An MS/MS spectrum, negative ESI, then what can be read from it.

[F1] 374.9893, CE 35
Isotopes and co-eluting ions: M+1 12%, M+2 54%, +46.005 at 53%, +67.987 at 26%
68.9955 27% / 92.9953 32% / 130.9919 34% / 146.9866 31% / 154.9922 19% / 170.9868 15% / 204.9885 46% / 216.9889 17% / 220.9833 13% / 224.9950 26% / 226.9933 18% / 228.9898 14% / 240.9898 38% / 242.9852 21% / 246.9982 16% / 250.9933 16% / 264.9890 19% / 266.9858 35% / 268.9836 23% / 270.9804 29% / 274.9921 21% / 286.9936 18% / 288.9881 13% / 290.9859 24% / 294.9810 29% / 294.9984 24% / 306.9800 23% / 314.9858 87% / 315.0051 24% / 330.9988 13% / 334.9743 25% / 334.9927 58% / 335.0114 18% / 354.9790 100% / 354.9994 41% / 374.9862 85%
Precursor loses CO2 to 330.9988, C3H2O3 to 288.9881. Retention 10.5 min.

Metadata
Organism: Homo sapiens
Mass spectrometer: Thermo Orbitrap Fusion Lumos Tribrid
Clinical group: leukemia
Material: pre-infusion CD19 CAR-T cells
Method: reversed-phase negative mode
Run details: sample source: CAR-T cells; outcome: Long term responders
Title: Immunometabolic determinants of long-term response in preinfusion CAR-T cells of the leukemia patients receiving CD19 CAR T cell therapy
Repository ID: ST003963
